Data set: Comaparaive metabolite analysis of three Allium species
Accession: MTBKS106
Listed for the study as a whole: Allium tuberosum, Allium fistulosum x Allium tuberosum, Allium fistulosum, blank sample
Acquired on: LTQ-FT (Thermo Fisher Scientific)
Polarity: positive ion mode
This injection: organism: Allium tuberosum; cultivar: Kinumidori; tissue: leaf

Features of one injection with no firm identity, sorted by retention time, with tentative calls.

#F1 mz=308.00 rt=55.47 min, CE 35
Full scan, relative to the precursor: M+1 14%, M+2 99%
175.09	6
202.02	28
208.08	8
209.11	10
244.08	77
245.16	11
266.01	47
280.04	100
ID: Reads as inorganic or metal-containing ion. This scan alone may not settle the call. Confidence 0.78.

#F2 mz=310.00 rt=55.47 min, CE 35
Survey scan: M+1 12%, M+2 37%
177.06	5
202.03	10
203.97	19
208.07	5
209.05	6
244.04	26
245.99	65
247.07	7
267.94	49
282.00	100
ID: Reads as inorganic or metal-containing ion. This scan alone may not settle the call. Confidence 0.78.

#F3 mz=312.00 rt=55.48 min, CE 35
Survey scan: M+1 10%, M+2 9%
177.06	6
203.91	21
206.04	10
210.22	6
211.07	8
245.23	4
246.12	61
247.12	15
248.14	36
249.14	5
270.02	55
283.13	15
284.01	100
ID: Reads as inorganic or metal-containing ion. This scan alone may not settle the call. Confidence 0.78.

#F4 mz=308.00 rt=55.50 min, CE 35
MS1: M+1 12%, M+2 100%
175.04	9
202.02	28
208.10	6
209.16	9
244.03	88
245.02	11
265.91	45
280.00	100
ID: Reads as inorganic or metal-containing ion. This scan alone may not settle the call. Confidence 0.78.

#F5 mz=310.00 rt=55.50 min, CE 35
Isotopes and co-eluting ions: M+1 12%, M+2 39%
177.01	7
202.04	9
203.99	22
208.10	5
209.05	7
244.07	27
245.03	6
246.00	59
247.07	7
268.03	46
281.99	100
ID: Reads as inorganic or metal-containing ion. This scan alone may not settle the call. Confidence 0.78.

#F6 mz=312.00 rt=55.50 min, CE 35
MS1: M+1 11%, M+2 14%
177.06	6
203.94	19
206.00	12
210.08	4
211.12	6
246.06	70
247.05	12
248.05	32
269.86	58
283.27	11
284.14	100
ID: Reads as inorganic or metal-containing ion. This scan alone may not settle the call. Confidence 0.78.

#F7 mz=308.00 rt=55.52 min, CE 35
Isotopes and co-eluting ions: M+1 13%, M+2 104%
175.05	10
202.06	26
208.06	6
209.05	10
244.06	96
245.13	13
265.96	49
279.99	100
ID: Reads as inorganic or metal-containing ion. Confidence 0.80.

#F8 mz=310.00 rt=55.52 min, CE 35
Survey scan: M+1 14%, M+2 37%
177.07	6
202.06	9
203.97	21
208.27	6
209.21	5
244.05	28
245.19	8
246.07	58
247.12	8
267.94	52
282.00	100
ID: Reads as inorganic or metal-containing ion. This scan alone may not settle the call. Confidence 0.78.
